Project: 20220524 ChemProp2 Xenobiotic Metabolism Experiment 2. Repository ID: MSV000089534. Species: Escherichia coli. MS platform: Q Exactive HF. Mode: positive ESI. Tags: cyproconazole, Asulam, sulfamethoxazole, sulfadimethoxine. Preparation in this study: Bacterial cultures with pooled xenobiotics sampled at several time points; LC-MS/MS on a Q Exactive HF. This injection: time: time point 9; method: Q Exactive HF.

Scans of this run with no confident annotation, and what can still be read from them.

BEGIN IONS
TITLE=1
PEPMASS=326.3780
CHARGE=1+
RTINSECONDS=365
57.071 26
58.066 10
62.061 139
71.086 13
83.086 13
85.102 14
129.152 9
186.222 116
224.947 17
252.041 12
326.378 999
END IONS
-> Composition C22H48N+; not identified further.

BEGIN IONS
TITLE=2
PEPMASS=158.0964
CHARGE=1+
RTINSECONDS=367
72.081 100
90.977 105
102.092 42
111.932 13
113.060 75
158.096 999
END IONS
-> No confident match or formula.

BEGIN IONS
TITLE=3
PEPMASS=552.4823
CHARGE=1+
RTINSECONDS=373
57.071 216 C4H9+
69.070 91 C5H9+
71.086 99 C5H11+
74.097 999
81.070 98 C6H9+
83.086 60 C6H11+
85.101 85 C6H13+
95.086 135 C7H11+
96.089 55
159.995 48
190.082 44
217.830 406
303.327 112
END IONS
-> Ion formula probably C30H66NO7+. The call may need more than this one scan.

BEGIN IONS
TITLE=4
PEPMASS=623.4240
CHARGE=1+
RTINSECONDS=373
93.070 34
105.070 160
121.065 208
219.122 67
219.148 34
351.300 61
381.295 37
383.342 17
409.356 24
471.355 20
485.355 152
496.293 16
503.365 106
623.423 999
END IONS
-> Low-mass fragments fit 121.065 C8H9O+, 105.070 C8H9+, 93.070 C7H9+.

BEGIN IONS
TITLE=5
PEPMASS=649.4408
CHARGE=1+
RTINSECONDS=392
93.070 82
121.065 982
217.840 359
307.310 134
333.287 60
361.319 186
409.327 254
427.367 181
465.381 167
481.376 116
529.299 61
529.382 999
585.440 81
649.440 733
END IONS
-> Low-mass fragments fit 121.065 C8H9O+, 93.070 C7H9+.

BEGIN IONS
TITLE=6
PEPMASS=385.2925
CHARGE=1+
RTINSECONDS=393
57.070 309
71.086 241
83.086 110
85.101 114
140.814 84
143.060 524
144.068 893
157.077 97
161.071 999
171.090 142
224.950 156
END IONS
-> Low-mass fragments fit 143.060 C9H7N2+, 85.101 C6H13+, 71.086 C5H11+, 57.070 C4H9+. Ranked ion formulas (unconfirmed): C18H37N6O3+ 0.16.

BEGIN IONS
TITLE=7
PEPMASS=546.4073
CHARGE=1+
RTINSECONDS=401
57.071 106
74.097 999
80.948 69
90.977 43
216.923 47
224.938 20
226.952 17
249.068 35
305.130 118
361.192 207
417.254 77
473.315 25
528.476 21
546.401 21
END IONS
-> Low-mass fragments fit 74.097 C4H12N+. Ranked ion formulas (unconfirmed): C33H57NO3P+ 0.12.

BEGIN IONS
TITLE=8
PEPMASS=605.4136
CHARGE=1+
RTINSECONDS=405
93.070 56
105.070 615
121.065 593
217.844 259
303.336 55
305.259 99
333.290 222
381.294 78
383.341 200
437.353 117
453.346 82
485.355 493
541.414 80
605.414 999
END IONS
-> Low-mass fragments fit 121.065 C8H9O+, 105.070 C8H9+, 93.070 C7H9+.

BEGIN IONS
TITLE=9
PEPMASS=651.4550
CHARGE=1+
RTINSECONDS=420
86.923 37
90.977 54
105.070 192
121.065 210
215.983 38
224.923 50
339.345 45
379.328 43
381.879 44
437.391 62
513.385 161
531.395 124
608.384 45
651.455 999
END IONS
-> Low-mass fragments fit 121.065 C8H9O+, 105.070 C8H9+.

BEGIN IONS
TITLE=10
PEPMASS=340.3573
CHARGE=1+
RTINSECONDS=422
57.070 88 C4H9+
71.050 39 C4H7O+
71.086 43 C5H11+
74.097 25 C4H12N+
85.101 21 C6H13+
88.076 313 C4H10NO+
130.065 159
145.183 18
217.937 180
303.318 29
340.357 999 C22H46NO+ precursor
END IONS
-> [M+H]+ of C22H45NO; probably N-octadecylbutanamide, CCCCCCCCCCCCCCCCCCNC(=O)CCC or a near isomer.
Chance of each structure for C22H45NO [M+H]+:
  N-octadecylbutanamide, CCCCCCCCCCCCCCCCCCNC(=O)CCC, p=0.72
  other, p=0.28

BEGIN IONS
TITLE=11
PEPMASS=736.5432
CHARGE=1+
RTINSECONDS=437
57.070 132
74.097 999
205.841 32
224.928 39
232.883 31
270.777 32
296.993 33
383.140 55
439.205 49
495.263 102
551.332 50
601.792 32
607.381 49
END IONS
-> Low-mass fragments fit 74.097 C4H12N+, 57.070 C4H9+.

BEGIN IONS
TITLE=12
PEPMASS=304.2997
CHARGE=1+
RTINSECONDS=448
57.070 77 C4H9+
71.086 40 C5H11+
80.050 370 C5H6N+
85.102 23 C6H13+
91.055 30 C7H7+
218.817 140
304.300 999 C21H38N+ precursor
END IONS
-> Composition C21H38N+; not identified further. Class: Pyridines and derivatives. A better scan would help confirm this.

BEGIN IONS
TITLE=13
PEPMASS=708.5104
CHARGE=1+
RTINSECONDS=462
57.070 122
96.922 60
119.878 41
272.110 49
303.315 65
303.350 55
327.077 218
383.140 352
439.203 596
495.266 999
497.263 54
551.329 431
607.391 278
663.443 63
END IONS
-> Low-mass fragments fit 57.070 C4H9+. Ranked ion formulas (unconfirmed): C46H66N3O3+ 0.11.

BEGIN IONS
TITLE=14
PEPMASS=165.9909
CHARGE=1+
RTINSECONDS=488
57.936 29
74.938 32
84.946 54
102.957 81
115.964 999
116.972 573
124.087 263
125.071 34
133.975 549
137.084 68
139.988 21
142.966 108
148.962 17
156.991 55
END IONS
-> Likely inorganic or metal-containing ion.

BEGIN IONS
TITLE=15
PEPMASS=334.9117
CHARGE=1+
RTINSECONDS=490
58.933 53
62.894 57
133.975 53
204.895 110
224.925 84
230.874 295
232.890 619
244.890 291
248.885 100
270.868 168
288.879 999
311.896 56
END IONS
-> Likely inorganic or metal-containing ion.

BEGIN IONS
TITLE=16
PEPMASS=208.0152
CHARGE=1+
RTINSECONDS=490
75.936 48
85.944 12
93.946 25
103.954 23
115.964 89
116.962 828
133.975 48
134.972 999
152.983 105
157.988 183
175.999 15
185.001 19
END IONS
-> Likely inorganic or metal-containing ion.

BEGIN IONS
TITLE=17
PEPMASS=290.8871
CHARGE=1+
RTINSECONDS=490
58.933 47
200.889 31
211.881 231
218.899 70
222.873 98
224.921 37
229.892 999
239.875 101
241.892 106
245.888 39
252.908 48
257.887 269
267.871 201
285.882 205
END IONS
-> Likely inorganic or metal-containing ion.

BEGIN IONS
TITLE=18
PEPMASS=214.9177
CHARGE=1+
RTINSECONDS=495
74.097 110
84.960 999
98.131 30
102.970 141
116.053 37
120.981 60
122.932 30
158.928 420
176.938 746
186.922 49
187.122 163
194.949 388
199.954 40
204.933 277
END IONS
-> Likely inorganic or metal-containing ion.

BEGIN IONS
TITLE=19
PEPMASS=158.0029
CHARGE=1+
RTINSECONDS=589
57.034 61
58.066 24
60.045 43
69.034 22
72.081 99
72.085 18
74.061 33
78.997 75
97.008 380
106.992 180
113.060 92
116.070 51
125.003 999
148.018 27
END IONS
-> Unassigned.
